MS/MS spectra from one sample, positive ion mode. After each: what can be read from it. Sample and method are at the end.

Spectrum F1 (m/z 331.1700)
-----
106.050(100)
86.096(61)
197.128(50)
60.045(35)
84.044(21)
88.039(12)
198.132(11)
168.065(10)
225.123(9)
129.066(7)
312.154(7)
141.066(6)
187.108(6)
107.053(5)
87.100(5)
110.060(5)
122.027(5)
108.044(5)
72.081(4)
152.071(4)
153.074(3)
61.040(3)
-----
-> Formula candidates: C11H27N2O9+ (79% of fragment height). By mass alone: 168.065 C8H10NO3+, 141.066 C6H9N2O2+, 129.066 C5H9N2O2+, 106.050 C3H8NO3+, 88.039 C3H6NO2+, 86.096 C5H12N+, 84.044 C4H6NO+, 60.045 C2H6NO+. Often a marker: 86.096 (leucine or isoleucine immonium), 84.044 (glutamate or glutamine fragment); isomers are possible. Eluted at 1.1 min.

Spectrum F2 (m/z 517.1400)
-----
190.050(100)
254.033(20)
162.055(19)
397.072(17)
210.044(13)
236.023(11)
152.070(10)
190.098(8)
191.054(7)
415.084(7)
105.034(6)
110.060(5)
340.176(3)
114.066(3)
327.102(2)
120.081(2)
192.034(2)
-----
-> Formula candidates: C17H30N2O14P+ (97% of fragment height). By mass alone: 110.060 C6H8NO+. Eluted at 1.3 min.

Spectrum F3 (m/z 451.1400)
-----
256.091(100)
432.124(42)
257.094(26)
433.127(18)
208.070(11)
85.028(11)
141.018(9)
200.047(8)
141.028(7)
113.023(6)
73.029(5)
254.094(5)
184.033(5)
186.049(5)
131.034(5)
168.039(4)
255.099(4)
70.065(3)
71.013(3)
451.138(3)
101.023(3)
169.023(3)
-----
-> By mass alone: 113.023 C5H5O3+, 85.028 C4H5O2+, 73.029 C3H5O2+. Eluted at 1.1 min.

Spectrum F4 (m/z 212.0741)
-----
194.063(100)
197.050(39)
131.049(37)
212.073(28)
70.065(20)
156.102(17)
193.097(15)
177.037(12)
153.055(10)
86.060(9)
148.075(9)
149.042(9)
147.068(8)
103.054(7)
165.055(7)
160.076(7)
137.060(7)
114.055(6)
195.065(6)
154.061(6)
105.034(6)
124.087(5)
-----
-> Ion formula probably C10H14NO2S+. Eluted at 1.2 min.
Peak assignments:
  70.065 C4H8N+
  86.060 C4H8NO+
  103.054 C8H7+
  105.034 C7H5O+
  114.055 C5H8NO2+ (loss of C5H6S)
  131.049 C9H7O+ (loss of CH7NOS)
  137.060 C8H9O2+ (loss of C2H5NS)
  148.075 C9H10NO+ (loss of CH4OS)
  149.042 C9H9S+ (loss of CH5NO2)
  160.076 C10H10NO+ (loss of H4OS)
  177.037 C10H9OS+ (loss of H2O + NH3)
  194.063 C10H12NOS+ (loss of H2O)
  197.050 C9H11NO2S+•
  212.073 C10H14NO2S+ (precursor)

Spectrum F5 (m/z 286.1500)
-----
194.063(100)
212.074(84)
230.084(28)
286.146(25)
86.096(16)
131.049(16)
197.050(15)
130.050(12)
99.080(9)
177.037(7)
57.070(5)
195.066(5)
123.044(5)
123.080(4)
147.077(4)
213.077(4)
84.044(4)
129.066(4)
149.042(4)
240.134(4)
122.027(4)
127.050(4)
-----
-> By mass alone: 86.096 C5H12N+, 57.070 C4H9+. Often a marker: 86.096 (leucine or isoleucine immonium); isomers are possible. Eluted at 1.1 min.

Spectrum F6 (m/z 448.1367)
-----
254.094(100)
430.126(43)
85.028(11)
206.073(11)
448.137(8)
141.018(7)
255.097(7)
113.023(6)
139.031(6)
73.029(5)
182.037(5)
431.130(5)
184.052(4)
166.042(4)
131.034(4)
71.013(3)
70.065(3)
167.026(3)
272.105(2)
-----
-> Ion formula probably C19H27ClNO9+. Eluted at 1.1 min.
Peak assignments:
  73.029 C3H5O2+
  85.028 C4H5O2+
  113.023 C5H5O3+
  139.031 C8H8Cl+
  141.018 C6H5O4+
  182.037 C9H9ClNO+
  184.052 C9H11ClNO+
  206.073 C12H13ClN+
  254.094 C13H17ClNO2+
  430.126 C19H25ClNO8+ (loss of H2O)
  448.137 C19H27ClNO9+ (precursor)

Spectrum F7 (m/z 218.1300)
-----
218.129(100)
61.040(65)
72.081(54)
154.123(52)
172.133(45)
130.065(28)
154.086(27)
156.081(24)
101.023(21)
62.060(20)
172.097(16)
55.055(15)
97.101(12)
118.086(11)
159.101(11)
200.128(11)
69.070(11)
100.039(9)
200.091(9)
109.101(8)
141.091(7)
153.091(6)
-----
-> By mass alone: 156.081 C11H10N+, 154.123 C9H16NO+, 130.065 C9H8N+, 109.101 C8H13+, 97.101 C7H13+, 72.081 C4H10N+, 69.070 C5H9+, 62.060 C2H8NO+, 55.055 C4H7+. Often a marker: 130.065 (indole methylene); isomers are possible. Eluted at 1.1 min.

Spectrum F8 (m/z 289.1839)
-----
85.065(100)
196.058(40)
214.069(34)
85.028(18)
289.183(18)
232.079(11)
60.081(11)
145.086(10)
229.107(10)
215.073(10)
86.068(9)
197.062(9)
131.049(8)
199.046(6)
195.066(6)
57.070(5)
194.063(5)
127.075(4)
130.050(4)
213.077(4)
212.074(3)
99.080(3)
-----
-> By mass alone: 145.086 C7H13O3+, 85.065 C5H9O+, 85.028 C4H5O2+, 60.081 C3H10N+, 57.070 C4H9+. Often a marker: 85.028 (the acylcarnitine marker); isomers are possible. Eluted at 1.2 min.

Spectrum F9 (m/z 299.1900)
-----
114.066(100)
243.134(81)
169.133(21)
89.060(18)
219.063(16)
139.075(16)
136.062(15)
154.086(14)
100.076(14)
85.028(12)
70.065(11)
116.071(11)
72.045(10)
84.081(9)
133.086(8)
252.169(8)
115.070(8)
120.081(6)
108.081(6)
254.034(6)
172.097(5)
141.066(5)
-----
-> By mass alone: 120.081 C8H10N+, 114.066 C4H8N3O+, 108.081 C7H10N+, 100.076 C5H10NO+, 89.060 C4H9O2+, 85.028 C4H5O2+, 84.081 C5H10N+, 72.045 C3H6NO+, 70.065 C4H8N+. Often a marker: 89.060 (polyethylene glycol unit); isomers are possible. Eluted at 1.4 min.

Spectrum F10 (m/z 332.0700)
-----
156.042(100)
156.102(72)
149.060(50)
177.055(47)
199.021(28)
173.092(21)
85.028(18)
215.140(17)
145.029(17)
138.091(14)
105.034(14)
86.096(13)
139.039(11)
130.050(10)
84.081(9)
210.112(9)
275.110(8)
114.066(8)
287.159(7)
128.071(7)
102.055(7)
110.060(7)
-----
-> Formula candidates: C15H14N3O4S+ (86% of fragment height). The first would be C15H13N3O4S as [M+H]+. If C15H14N3O4S+: main product ions: 199.021 C12H7OS+, 177.055 C10H9O3+, 149.060 C9H9O2+, 145.029 C9H5O2+, 139.039 C7H7O3+, 130.050 C5H8NO3+, 114.066 C4H8N3O+, 110.060 C6H8NO+, 105.034 C7H5O+, 102.055 C4H8NO2+, 85.028 C4H5O2+. Eluted at 1.3 min.

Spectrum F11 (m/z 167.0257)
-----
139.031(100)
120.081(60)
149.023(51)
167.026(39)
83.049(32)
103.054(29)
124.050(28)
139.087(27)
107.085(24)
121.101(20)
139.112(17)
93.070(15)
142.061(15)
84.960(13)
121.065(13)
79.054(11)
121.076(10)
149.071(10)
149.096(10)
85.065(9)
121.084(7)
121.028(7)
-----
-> Precursor loses CO to 139.031. By mass alone: 103.054 C8H7+, 79.054 C6H7+. Eluted at 1.4 min.

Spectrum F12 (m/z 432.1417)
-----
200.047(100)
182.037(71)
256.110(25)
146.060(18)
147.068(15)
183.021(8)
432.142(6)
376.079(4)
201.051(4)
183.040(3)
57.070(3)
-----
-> Ion formula probably C19H27ClNO8+. Eluted at 1.3 min.
Peak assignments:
  146.060 C9H8NO+
  147.068 C9H9NO+•
  182.037 C9H9ClNO+
  183.021 C9H8ClO2+
  200.047 C9H11ClNO2+
  256.110 C13H19ClNO2+
  432.142 C19H27ClNO8+ (precursor)

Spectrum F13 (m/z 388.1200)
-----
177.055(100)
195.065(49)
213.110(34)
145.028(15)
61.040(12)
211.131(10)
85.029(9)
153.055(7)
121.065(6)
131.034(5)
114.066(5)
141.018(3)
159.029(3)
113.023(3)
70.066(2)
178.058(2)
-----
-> By mass alone: 153.055 C8H9O3+, 121.065 C8H9O+, 114.066 C4H8N3O+, 85.029 C4H5O2+. Eluted at 1.4 min.

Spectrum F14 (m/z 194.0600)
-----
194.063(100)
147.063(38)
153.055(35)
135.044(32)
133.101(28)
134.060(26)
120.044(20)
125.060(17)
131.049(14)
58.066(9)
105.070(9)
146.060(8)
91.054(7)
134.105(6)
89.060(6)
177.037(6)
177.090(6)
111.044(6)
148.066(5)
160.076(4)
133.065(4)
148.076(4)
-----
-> By mass alone: 89.060 C4H9O2+, 58.066 C3H8N+. Often a marker: 89.060 (polyethylene glycol unit); isomers are possible. Eluted at 1.3 min.

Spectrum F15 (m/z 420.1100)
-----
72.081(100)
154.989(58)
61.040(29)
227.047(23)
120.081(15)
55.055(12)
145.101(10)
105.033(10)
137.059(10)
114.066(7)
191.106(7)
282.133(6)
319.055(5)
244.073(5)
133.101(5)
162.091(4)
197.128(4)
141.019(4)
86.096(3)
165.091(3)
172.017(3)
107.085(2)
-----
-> By mass alone: 145.101 C11H13+, 120.081 C8H10N+, 72.081 C4H10N+, 55.055 C4H7+. Eluted at 1.4 min.

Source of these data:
Organism or sample type: Homo sapiens
MS platform: Q Exactive
Preparation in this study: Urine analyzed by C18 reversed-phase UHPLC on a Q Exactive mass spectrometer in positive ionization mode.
Material: urine
Method: C18 RP-UHPLC positive mode, Q Exactive
Clinical group: healthy
Study: SEED Grants - - Urine
